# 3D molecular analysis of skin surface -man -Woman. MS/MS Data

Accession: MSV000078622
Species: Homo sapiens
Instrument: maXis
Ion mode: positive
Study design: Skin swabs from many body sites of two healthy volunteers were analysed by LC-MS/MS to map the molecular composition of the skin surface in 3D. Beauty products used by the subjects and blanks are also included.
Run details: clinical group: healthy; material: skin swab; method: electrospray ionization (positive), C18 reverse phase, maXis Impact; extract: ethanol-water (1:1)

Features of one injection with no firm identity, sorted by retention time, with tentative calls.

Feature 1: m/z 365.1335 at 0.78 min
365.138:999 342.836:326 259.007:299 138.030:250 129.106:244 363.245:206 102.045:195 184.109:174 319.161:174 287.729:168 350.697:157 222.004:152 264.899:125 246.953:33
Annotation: Best ion formula, uncertain: C20H22NaO5+. Another ion of the same compound would help confirm this. Much of the strong signal is not assigned to this ion.

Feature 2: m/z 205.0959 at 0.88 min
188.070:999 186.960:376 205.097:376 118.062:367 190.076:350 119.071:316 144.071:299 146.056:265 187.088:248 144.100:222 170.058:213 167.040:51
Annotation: Neutral losses: NH3 to 188.070, H2O + NH3 to 170.058. Peaks explained: 188.070 C11H10NO2+, 187.088 C11H11N2O+. C11H13N2O2+; most likely C11H12N2O2 as [M+H]+. No structure assigned. Much of the strong signal is not assigned to this ion.

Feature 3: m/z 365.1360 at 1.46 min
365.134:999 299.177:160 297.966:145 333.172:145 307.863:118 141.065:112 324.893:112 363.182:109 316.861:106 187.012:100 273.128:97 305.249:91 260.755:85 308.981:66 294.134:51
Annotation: Best ion formula, uncertain: C20H22NaO5+. Another ion of the same compound would help confirm this. Much of the strong signal is not assigned to this ion.

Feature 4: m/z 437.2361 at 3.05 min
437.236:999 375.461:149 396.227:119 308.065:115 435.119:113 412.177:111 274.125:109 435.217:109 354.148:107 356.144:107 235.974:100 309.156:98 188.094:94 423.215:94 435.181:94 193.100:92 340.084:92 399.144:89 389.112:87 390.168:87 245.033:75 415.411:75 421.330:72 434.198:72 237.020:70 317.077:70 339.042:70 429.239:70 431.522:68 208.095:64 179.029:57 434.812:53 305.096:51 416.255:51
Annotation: Best ion formula, uncertain: C18H38NaO10+. Another ion of the same compound would help confirm this.

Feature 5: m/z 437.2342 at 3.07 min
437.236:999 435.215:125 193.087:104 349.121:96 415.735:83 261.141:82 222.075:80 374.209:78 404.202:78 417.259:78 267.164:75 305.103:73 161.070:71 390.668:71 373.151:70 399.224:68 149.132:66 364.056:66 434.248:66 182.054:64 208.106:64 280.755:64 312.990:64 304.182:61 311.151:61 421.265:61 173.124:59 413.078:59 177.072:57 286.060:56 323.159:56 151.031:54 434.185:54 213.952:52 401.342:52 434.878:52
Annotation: Best ion formula, uncertain: C18H38NaO10+. Another ion of the same compound would help confirm this.

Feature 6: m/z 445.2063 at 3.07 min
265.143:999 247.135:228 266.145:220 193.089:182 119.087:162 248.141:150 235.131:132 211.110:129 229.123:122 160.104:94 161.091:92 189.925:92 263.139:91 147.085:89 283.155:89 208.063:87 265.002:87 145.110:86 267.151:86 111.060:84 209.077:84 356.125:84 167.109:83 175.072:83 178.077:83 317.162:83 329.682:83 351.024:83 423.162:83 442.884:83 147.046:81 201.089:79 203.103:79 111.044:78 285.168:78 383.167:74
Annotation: Neutral losses: C6H12O6 to 265.143. Tentatively dihydrophaseic acid 4-O-glucoside, CC(C=CC1(O)C2(C)COC1(C)CC(OC1OC(CO)C(O)C(O)C1O)C2)=CC(=O)O or a related isomer (C21H32O10, [M+H]+).
Possible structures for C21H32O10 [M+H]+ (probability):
  dihydrophaseic acid 4-O-glucoside, CC(C=CC1(O)C2(C)COC1(C)CC(OC1OC(CO)C(O)C(O)C1O)C2)=CC(=O)O, p=0.60
  something else, p=0.40

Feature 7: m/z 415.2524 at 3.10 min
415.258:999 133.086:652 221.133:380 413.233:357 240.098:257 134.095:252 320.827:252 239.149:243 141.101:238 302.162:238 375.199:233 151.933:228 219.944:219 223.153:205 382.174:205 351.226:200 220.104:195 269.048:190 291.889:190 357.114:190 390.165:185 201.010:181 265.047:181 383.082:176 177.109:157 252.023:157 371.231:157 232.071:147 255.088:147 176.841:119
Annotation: Fragment formulas: 221.133 C17H17+, 133.086 C6H13O3+. Tentatively Nonaethylene glycol, OCCOCCOCCOCCOCCOCCOCCOCCOCCO or a related isomer (C18H38O10, [M+H]+).

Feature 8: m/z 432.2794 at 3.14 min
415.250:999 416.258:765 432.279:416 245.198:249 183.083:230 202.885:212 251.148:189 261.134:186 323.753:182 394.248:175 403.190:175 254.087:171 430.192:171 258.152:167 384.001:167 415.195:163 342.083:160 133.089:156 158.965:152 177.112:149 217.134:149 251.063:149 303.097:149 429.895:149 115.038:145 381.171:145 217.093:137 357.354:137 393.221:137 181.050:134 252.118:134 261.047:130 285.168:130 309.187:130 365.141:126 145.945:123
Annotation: Neutral losses: NH3 to 415.250. Best ion formula, uncertain: C18H42NO10+. This spectrum alone may not be enough to confirm it. Much of the strong signal is not assigned to this ion.

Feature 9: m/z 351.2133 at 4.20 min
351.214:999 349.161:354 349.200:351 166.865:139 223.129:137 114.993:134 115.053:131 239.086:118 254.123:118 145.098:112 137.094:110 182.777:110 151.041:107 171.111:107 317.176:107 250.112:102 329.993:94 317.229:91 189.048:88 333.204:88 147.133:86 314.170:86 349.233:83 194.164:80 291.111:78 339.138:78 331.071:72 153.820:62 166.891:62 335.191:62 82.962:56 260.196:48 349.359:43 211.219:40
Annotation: Neutral losses: H2O to 333.204. Best ion formula, uncertain: C18H32NaO5+. This spectrum alone may not be enough to confirm it.

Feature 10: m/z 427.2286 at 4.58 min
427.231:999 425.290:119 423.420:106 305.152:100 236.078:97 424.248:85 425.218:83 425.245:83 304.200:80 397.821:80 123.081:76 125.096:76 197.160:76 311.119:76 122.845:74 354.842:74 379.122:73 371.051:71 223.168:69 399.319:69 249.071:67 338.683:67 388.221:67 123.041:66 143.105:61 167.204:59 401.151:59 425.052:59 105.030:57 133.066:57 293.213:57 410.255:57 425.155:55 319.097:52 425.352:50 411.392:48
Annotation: Best ion formula, uncertain: C20H36NaO8+. Another ion of the same compound would help confirm this.

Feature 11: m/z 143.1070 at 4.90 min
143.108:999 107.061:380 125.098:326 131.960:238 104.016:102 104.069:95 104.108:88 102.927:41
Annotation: Best ion formula, uncertain: C8H15O2+.

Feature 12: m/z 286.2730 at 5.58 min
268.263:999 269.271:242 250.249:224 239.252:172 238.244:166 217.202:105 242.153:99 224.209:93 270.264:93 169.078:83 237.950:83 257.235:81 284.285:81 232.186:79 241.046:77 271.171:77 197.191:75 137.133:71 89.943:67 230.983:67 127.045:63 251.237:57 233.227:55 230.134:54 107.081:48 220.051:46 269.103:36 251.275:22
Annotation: Neutral losses: H2O to 268.263. C17H36NO2+; most likely C17H35NO2 as [M+H]+. No structure assigned.

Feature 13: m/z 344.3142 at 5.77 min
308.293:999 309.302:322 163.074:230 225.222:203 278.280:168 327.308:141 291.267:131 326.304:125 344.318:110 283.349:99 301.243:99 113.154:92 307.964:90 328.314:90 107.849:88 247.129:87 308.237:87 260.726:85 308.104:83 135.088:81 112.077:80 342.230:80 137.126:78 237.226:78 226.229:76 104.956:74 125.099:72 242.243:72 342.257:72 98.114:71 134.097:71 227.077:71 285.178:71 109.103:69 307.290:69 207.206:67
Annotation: Neutral losses: H2O to 326.304, 2 H2O to 308.293. Main product ions: 326.304 C20H40NO2+, 308.293 C20H38NO+, 291.267 C20H35O+, 225.222 C15H29O+. Best ion formula, uncertain: C20H42NO3+.

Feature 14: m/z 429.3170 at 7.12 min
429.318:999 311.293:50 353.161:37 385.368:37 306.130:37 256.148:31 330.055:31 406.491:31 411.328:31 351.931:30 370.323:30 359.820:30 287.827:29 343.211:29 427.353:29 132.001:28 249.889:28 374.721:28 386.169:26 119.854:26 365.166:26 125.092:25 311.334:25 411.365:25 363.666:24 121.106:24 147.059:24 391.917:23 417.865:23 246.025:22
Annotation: Best ion formula, uncertain: C22H46NaO6+. Another ion of the same compound would help confirm this.

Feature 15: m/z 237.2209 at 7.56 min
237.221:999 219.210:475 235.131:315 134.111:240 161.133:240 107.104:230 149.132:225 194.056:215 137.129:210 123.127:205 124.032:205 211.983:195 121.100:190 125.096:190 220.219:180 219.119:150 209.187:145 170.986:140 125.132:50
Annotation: Neutral losses: H2O to 219.210. Assigned ions: 219.210 C16H27+, 149.132 C11H17+. Best ion formula, uncertain: C16H29O+. Much of the strong signal is not assigned to this ion.

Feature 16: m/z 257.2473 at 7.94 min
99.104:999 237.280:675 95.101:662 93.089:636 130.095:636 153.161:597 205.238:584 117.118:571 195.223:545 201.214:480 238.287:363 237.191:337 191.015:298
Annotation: Best ion formula, uncertain: C16H33O2+. A better scan would help confirm this. Much of the strong signal is not assigned to this ion.
